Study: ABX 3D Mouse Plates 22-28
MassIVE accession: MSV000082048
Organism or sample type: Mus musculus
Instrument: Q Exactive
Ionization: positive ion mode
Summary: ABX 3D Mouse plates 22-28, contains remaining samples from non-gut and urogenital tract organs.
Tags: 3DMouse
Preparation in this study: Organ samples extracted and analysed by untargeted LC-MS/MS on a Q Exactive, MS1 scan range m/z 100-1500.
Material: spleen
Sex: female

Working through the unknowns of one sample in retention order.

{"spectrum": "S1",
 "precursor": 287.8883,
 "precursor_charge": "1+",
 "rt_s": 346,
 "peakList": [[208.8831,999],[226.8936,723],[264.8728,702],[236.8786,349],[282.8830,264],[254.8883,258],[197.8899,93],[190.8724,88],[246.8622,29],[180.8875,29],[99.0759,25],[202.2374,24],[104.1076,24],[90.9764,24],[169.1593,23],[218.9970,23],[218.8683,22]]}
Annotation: Reads as inorganic or metal-containing ion. Estimated probability 0.80.

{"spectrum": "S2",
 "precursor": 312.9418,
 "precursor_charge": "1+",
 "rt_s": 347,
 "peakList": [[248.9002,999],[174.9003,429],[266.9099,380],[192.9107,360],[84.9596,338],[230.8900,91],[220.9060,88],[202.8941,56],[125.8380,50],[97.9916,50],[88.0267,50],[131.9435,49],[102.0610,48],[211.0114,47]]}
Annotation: Reads as inorganic or metal-containing ion. Estimated probability 0.80.

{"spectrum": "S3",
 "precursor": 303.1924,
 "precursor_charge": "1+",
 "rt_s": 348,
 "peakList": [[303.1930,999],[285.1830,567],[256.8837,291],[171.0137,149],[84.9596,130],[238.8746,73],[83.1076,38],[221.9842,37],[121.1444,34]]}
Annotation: Tentative composition C17H28NaO3+. A better scan would help confirm this.

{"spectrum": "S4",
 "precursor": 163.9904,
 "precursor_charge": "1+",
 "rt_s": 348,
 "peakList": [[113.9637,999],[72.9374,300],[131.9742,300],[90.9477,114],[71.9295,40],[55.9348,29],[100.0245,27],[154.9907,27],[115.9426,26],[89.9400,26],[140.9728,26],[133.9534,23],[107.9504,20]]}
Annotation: Reads as inorganic or metal-containing ion. Estimated probability 0.80.

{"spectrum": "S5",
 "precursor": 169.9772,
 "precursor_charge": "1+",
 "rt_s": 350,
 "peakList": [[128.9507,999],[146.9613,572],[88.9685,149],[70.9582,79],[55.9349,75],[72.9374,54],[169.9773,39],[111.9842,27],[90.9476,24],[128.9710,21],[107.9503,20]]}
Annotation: Reads as inorganic or metal-containing ion. Estimated probability 0.80.

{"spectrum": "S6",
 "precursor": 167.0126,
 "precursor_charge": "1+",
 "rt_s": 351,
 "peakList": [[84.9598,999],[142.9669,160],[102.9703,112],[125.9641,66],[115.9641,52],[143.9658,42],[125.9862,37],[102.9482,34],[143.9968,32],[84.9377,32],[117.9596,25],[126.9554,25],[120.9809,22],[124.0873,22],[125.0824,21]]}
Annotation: Reads as inorganic or metal-containing ion. Estimated probability 0.80.

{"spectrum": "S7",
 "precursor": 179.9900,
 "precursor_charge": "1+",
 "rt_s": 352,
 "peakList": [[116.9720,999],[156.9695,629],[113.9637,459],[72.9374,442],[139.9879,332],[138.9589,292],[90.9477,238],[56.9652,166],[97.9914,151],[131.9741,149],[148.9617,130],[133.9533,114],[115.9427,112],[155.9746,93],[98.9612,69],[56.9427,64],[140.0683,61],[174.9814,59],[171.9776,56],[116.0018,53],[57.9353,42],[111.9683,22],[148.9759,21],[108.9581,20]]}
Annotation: Reads as inorganic or metal-containing ion. Estimated probability 0.80.

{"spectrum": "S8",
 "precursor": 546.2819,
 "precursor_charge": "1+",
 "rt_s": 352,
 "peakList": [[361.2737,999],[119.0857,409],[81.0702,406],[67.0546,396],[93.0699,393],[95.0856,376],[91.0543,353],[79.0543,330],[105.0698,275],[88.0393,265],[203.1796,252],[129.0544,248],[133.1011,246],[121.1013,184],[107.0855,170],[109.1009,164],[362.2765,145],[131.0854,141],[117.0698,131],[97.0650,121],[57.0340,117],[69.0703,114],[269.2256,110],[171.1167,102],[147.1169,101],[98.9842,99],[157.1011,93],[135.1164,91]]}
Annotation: A weak lead: LPS 20:4, C26H44NO9P, [M+H]+. Estimated probability 0.54.
Fragment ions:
m/z 361.2737 C23H37O3+
m/z 269.2256 C20H29+
m/z 203.1796 C15H23+
m/z 171.1167 C13H15+
m/z 157.1011 C12H13+
m/z 147.1169 C11H15+
m/z 135.1164 C10H15+
m/z 133.1011 C10H13+
m/z 131.0854 C10H11+
m/z 129.0544 C6H9O3+
m/z 121.1013 C9H13+
m/z 119.0857 C9H11+
m/z 117.0698 C9H9+
m/z 109.1009 C8H13+
m/z 107.0855 C8H11+
m/z 105.0698 C8H9+
m/z 98.9842 H4O4P+
m/z 97.0650 C6H9O+
m/z 95.0856 C7H11+
m/z 93.0699 C7H9+
m/z 91.0543 C7H7+
m/z 88.0393 C3H6NO2+
m/z 81.0702 C6H9+
m/z 79.0543 C6H7+
m/z 69.0703 C5H9+
m/z 67.0546 C5H7+
m/z 57.0340 C3H5O+

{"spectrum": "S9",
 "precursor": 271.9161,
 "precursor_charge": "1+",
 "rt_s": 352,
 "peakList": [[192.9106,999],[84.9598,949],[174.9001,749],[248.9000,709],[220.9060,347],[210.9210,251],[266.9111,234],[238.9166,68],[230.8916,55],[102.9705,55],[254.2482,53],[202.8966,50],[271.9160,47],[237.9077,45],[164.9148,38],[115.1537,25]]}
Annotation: Reads as inorganic or metal-containing ion. Estimated probability 0.80.

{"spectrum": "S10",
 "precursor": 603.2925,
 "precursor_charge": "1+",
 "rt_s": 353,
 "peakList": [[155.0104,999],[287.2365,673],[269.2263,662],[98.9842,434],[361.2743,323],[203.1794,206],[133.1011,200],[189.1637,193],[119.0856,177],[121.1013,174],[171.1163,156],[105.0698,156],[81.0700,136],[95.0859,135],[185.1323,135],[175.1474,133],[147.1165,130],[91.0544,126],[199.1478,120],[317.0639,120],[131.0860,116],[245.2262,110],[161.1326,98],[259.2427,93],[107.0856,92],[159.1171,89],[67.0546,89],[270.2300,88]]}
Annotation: Tentative composition C29H48O11P+. Estimated probability 0.69.
Fragment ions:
m/z 361.2743 C23H37O3+
m/z 317.0639 C9H18O10P+
m/z 287.2365 C20H31O+
m/z 269.2263 C20H29+
m/z 259.2427 C19H31+
m/z 245.2262 C18H29+
m/z 203.1794 C15H23+
m/z 199.1478 C15H19+
m/z 189.1637 C14H21+
m/z 185.1323 C14H17+
m/z 175.1474 C13H19+
m/z 171.1163 C13H15+
m/z 161.1326 C12H17+
m/z 159.1171 C12H15+
m/z 155.0104 C3H8O5P+
m/z 147.1165 C11H15+
m/z 133.1011 C10H13+
m/z 131.0860 C10H11+
m/z 121.1013 C9H13+
m/z 119.0856 C9H11+
m/z 107.0856 C8H11+
m/z 105.0698 C8H9+
m/z 98.9842 H4O4P+
m/z 95.0859 C7H11+
m/z 91.0544 C7H7+
m/z 81.0700 C6H9+
m/z 67.0546 C5H7+

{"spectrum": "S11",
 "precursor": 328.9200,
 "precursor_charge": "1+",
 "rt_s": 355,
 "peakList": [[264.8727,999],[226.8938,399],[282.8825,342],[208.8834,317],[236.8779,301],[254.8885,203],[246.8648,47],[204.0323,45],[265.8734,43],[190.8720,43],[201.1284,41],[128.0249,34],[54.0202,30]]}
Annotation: Reads as inorganic or metal-containing ion. Estimated probability 0.80.

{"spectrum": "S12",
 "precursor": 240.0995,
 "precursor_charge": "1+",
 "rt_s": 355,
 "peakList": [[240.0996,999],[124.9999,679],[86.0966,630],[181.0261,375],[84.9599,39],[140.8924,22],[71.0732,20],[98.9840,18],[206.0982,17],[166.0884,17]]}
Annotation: Tentatively C[N+](C)(C)CCOP(=O)(O)OCCC=O or a related isomer (C8H19NO5P, [M]+). Estimated probability 0.50.
Chance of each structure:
Glycero-3-phosphocholine, C[N+](C)(C)CCOP(=O)([O-])OCC(O)CO as [M+H-H2O]+: 30%
C[N+](C)(C)CCOP(=O)(O)OCCC=O as [M]+: 21%
C[N+](C)(C)CCOP(=O)([O-])OCC1CO1 as [M+H]+: 6%
2-oxopropyl 2-(trimethylazaniumyl)ethyl phosphate, CC(=O)COP(=O)([O-])OCC[N+](C)(C)C as [M]+: 6%
none of these: 37%
Fragment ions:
m/z 240.0996 C8H19NO5P+ (precursor)
m/z 181.0261 C5H10O5P+
m/z 124.9999 C2H6O4P+
m/z 86.0966 C5H12N+

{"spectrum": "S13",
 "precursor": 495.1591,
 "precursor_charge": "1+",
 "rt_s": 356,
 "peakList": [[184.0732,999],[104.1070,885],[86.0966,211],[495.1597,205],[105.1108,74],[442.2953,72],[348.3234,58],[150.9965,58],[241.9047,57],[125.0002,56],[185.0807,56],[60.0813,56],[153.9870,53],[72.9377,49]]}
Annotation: Tentative formulas, best first: C26H27N2O6S+ (score 0.09, explains 69%). By mass alone: 104.1070 C5H14NO+, 86.0966 C5H12N+, 60.0813 C3H10N+. Commonly read as 104.1070 (choline), though other structures fit.

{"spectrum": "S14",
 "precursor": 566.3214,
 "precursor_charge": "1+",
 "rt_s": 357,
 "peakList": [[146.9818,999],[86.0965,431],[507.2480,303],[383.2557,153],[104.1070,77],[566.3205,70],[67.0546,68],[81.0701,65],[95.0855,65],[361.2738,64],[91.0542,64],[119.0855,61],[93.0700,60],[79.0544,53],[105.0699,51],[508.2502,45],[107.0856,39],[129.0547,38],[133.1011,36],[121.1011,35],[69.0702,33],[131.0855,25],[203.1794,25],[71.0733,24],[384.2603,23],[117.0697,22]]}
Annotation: Likely formula C28H50NO7P ([M+Na]+, ion C28H50NNaO7P+). Class: Glycerophospholipids. Estimated probability 0.98.
Fragment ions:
m/z 566.3205 C28H50NNaO7P+ (precursor)
m/z 507.2480 C25H41NaO7P+
m/z 361.2738 C23H37O3+
m/z 146.9818 C2H5NaO4P+
m/z 119.0855 C9H11+
m/z 105.0699 C8H9+
m/z 104.1070 C5H14NO+
m/z 95.0855 C7H11+
m/z 93.0700 C7H9+
m/z 91.0542 C7H7+
m/z 86.0965 C5H12N+
m/z 81.0701 C6H9+
m/z 79.0544 C6H7+
m/z 67.0546 C5H7+

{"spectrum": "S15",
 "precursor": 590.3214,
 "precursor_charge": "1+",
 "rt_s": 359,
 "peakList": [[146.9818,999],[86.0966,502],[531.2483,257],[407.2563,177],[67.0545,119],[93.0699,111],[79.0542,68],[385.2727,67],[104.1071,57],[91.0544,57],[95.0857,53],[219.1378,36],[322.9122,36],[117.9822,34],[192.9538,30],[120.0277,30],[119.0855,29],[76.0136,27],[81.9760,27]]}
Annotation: A weak lead: LPC 22:6, C30H50NO7P, [M+Na]+. Estimated probability 0.59.
Fragment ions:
m/z 531.2483 C27H41NaO7P+
m/z 146.9818 C2H5NaO4P+
m/z 104.1071 C5H14NO+
m/z 95.0857 C7H11+
m/z 93.0699 C7H9+
m/z 91.0544 C7H7+
m/z 86.0966 C5H12N+
m/z 79.0542 C6H7+
m/z 67.0545 C5H7+

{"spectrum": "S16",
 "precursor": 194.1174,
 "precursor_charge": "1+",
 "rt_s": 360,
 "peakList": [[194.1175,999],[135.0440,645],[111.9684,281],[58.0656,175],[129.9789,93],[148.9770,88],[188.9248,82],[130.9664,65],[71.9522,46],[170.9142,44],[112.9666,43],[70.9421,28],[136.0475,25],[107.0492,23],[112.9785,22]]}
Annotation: Tentatively (4-carboxyphenyl)methyl-trimethylazanium, C[N+](C)(C)Cc1ccc(C(=O)O)cc1 (C11H16NO2, [M]+). Estimated probability 0.52.
Chance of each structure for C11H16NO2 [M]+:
(4-carboxyphenyl)methyl-trimethylazanium, C[N+](C)(C)Cc1ccc(C(=O)O)cc1: 52%
none of these: 48%
Fragment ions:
m/z 194.1175 C11H16NO2+ (precursor)
m/z 135.0440 C8H7O2+
m/z 58.0656 C3H8N+

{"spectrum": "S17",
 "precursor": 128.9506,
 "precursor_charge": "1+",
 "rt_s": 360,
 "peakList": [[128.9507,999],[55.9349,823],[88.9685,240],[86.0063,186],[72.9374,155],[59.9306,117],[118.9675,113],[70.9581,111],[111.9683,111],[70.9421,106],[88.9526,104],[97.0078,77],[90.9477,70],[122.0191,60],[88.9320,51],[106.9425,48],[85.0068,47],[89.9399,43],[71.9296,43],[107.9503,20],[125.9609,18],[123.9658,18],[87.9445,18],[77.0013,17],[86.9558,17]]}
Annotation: Reads as inorganic or metal-containing ion. Estimated probability 0.80.

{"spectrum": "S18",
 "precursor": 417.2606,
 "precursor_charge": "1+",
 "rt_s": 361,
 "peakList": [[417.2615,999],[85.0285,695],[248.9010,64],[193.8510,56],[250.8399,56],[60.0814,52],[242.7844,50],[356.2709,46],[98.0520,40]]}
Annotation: Likely formula C23H38O5 ([M+Na]+, ion C23H38NaO5+). A better scan would help confirm this. Estimated probability 0.75.
Chance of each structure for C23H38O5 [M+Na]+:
Gemeprost, CCCCC(C)(C)C(O)C=CC1C(O)CC(=O)C1CCCCC=CC(=O)OC: 17%
none of these: 83%
Fragment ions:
m/z 417.2615 C23H38NaO5+ (precursor)
m/z 85.0285 C4H5O2+

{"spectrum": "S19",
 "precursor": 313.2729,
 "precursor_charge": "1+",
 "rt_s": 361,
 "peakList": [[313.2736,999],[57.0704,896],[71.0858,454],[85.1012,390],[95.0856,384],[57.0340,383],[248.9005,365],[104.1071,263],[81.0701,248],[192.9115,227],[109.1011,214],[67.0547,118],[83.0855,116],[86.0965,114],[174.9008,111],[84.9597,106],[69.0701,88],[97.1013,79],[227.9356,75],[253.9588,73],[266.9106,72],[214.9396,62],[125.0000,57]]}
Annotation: By mass alone: 109.1011 C8H13+, 104.1071 C5H14NO+, 97.1013 C7H13+, 95.0856 C7H11+, 86.0965 C5H12N+, 85.1012 C6H13+, 83.0855 C6H11+, 81.0701 C6H9+, 71.0858 C5H11+, 69.0701 C5H9+, 67.0547 C5H7+, 57.0704 C4H9+, 57.0340 C3H5O+. Commonly read as 104.1071 (choline), though other structures fit.
